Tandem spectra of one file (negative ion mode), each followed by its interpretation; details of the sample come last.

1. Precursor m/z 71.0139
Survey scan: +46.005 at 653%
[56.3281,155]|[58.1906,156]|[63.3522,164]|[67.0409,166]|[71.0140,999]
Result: Ion formula C3H3O2-; adduct and structure open. This scan alone may not settle the call. Observed at 1.8 min. Collision energy 53.

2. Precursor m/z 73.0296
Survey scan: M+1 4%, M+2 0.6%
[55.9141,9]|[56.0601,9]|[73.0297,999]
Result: Ion formula C3H5O2-; adduct and structure open. This scan alone may not settle the call. Observed at 1.9 min. Collision energy 53.

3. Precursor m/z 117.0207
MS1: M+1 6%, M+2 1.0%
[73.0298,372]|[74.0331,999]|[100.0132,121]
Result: Likely inorganic or metal-containing ion. This scan alone may not settle the call. Observed at 1.9 min. Collision energy 53.

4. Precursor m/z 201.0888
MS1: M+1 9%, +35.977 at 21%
[58.0298,169] (C2H4NO- (C6H9NO3 lost))|[70.0133,88]|[88.0411,999] (C3H6NO2- (C5H7NO2 lost))|[91.9896,143]|[92.0458,83]|[98.0620,97] (C5H8NO- (C3H5NO3 lost))|[112.0420,98]|[115.0890,879]|[201.0892,358] (C8H13N2O4- precursor)
Result: Likely 2-[[(2S)-2-acetamidopropanoyl]amino]propanoic acid, CC(=O)NC(C)C(=O)NC(C)C(=O)O or a close isomer (C8H14N2O4, [M-H]-). Observed at 1.8 min. Collision energy 53.
Structure candidates for C8H14N2O4 [M-H]-, most likely first: 2-[[(2S)-2-acetamidopropanoyl]amino]propanoic acid, CC(=O)NC(C)C(=O)NC(C)C(=O)O: 0.72; not listed: 0.28

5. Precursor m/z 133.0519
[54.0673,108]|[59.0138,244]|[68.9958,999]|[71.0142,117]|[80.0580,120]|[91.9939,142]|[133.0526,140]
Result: Fragments with one fitting formula: 71.0142 C3H3O2-, 59.0138 C2H3O2-. The spectrum may be mixed. Observed at 1.8 min. Collision energy 53.

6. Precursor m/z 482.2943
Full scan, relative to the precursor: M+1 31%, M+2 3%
[53.9164,12]|[79.9577,999]|[80.9657,144] (HO3S-)|[84.9782,15]|[91.9908,32]|[106.9819,106] (C2H3O3S-)|[124.0087,62]|[233.9857,18]|[238.1482,20]|[482.2950,941] (C26H44NO5S- precursor)
Result: Likely Taurolithocholic acid, CC(CCC(=O)NCCS(=O)(=O)O)C1CCC2C3CCC4CC(O)CCC4(C)C3CCC12C or a close isomer (C26H45NO5S, [M-H]-). Observed at 1.9 min. Collision energy 53.
Structure candidates for C26H45NO5S [M-H]-, most likely first: CC(CCC(=O)O)C1CCC2C3CCC4CC(NCCS(=O)(=O)O)CCC4(C)C3CCC12C: 0.16; CC(CCC(=O)NCCS(=O)(=O)O)C1CCC2C3C(O)CC4CCCCC4(C)C3CCC12C: 0.12; Taurolithocholic acid, CC(CCC(=O)NCCS(=O)(=O)O)C1CCC2C3CCC4CC(O)CCC4(C)C3CCC12C: 0.05; not listed: 0.67

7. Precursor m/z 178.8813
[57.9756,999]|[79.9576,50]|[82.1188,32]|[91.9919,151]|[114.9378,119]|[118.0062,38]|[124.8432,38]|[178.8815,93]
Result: Likely inorganic or metal-containing ion. Observed at 1.9 min. Collision energy 53.

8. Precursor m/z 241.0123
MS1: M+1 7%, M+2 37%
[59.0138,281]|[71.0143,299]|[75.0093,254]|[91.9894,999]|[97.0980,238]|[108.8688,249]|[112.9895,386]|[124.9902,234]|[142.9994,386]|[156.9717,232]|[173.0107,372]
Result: Tentative composition C7H10ClO7-. This ion alone may not settle the call. Observed at 1.9 min. Collision energy 53.

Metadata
Organism: Mus musculus
Acquired on: Thermo Q Exactive Orbitrap
Time: 4 h after injection
Material: duodenum intestinal content
Treatment: vehicle (saline)
Sample metadata: sample source: Intestinal content; treatment group: Vehicle; chromatography: HILIC; Merck SeQuant ZIC-HILIC (150 x 2.1 mm, 5 µm)
Title: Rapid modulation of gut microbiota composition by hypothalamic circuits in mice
